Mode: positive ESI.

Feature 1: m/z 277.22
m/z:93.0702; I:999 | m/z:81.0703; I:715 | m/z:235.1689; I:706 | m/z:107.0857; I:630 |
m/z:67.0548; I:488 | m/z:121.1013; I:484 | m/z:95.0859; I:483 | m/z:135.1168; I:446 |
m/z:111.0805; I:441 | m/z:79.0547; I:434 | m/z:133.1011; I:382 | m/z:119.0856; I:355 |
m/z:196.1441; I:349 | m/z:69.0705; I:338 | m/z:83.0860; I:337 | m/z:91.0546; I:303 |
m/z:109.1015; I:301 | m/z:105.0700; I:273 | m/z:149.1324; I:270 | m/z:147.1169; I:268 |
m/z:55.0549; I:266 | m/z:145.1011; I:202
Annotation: By mass alone: 69.0705 C5H9+, 67.0548 C5H7+, 55.0549 C4H7+. Elutes at 4.4 min.

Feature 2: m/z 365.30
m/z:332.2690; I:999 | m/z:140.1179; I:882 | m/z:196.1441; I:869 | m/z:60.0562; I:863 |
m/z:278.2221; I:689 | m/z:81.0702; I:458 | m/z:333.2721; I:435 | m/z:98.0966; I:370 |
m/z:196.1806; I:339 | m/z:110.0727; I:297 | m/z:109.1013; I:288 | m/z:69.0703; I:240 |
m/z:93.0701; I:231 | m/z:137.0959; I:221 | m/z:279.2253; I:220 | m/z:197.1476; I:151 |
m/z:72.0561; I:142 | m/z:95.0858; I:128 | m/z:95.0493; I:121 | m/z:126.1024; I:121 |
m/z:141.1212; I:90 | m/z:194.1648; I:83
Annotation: Likely formula C21H37N3O2 ([M+H]+, ion C21H38N3O2+). What was isolated is the M+1 isotope of that ion. Elutes at 4.4 min.

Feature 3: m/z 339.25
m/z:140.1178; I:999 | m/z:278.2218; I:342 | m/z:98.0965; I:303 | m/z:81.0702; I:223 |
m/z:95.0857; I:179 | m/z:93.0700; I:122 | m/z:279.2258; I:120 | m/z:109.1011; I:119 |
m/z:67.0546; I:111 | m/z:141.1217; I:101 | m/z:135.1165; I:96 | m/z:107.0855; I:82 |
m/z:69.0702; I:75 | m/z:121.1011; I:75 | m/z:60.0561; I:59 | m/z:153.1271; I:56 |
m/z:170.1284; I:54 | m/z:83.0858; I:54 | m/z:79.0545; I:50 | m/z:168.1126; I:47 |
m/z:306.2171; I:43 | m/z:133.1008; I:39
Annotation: By mass alone: 170.1284 C8H16N3O+, 140.1178 C7H14N3+, 109.1011 C8H13+, 107.0855 C8H11+, 98.0965 C6H12N+, 95.0857 C7H11+, 93.0700 C7H9+, 83.0858 C6H11+, 81.0702 C6H9+, 69.0702 C5H9+, 67.0546 C5H7+. Elutes at 4.4 min.

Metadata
Sample origin: Euphorbiaceae
Instrument: Q-Exactive Plus
Preparation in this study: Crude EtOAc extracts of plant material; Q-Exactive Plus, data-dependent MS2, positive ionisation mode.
Sample: method: Q-Exactive Plus, ddMS2, positive mode; material: plant crude extract; extract: ethyl acetate; setting: New Caledonia
Dataset: New Caledonian Euphorbiaceae part1
Tags: euphorbiaceae, new-caledonia
